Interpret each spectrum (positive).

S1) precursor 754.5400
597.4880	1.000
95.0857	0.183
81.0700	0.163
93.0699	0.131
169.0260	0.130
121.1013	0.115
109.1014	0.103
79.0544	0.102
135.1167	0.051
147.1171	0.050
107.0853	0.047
Probably PA 39:5, C42H73O8P, as [M+NH4]+. Confidence 0.82. RT = 345 s

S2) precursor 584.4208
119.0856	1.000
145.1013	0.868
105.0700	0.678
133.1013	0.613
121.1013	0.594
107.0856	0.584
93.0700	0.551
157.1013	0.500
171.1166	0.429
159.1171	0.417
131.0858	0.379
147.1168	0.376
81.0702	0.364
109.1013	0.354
Low-mass fragments fit 157.1013 C12H13+, 145.1013 C11H13+, 133.1013 C10H13+, 121.1013 C9H13+, 119.0856 C9H11+, 107.0856 C8H11+, 105.0700 C8H9+, 93.0700 C7H9+. Candidate ion formulas, none certain: C29H64NO6P2+ 0.15. RT = 345 s

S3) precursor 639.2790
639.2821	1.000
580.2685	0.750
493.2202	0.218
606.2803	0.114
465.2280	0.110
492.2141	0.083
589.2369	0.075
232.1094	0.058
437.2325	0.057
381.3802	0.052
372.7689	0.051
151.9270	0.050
Neutral losses: C6H10O4 to 493.2202. Candidate ion formulas, none certain: C33H44NaO11+ 0.26. RT = 354 s

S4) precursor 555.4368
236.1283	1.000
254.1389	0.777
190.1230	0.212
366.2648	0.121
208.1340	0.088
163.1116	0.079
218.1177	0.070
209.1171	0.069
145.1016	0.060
Best ion formula, uncertain: C31H59N2O6+. Confidence 0.57. RT = 353 s

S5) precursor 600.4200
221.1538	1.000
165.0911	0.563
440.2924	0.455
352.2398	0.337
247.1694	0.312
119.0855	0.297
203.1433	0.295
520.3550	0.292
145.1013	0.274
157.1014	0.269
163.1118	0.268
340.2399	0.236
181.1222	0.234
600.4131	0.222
Low-mass fragments fit 163.1118 C11H15O+, 157.1014 C12H13+, 145.1013 C11H13+, 119.0855 C9H11+. RT = 347 s

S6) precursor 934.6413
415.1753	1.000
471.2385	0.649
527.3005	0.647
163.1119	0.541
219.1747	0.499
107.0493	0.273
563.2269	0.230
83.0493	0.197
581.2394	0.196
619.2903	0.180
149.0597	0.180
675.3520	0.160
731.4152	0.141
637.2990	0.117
[M+NH4]+ of C56H84O10, probably CC(C)(C)c1cc(CCC(=O)OCC(CO)(COC(=O)CCc2cc(C(C)(C)C)c(O)c(C(C)(C)C)c2)COC(=O)CCc2cc(C(C)(C)C)c(O)c(C(C)(C)C)c2)cc(C(C)(C)C)c1O. Confidence 0.75. RT = 357 s.
Structure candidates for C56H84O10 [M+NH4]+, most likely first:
  CC(C)(C)c1cc(CCC(=O)OCC(CO)(COC(=O)CCc2cc(C(C)(C)C)c(O)c(C(C)(C)C)c2)COC(=O)CCc2cc(C(C)(C)C)c(O)c(C(C)(C)C)c2)cc(C(C)(C)C)c1O, p=0.75
  none of these, p=0.25

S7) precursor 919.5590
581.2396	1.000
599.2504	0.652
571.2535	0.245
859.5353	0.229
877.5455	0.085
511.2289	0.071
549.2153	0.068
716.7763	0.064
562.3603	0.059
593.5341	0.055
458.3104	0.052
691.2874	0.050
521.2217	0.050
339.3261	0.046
Neutral losses: C2H4O2 to 859.5353. Best ion formula, uncertain: C55H75N4O8+. Confidence 0.63. RT = 354 s

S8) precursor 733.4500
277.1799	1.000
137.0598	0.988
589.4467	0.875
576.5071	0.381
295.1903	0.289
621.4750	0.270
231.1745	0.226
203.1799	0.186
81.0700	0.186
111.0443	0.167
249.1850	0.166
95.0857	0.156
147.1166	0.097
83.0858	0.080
Low-mass fragments fit 147.1166 C11H15+, 111.0443 C6H7O2+, 95.0857 C7H11+, 83.0858 C6H11+, 81.0700 C6H9+. Candidate ion formulas, none certain: C39H66NaO11+ 0.33. RT = 345 s

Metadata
Organism: Cucumis melo
Acquired on: q-exactive
Time: 45 days plant
Treatment: untreated seeds (control)
Material: stem
Study: Bacterized plants 2 - control and 3610
Accession: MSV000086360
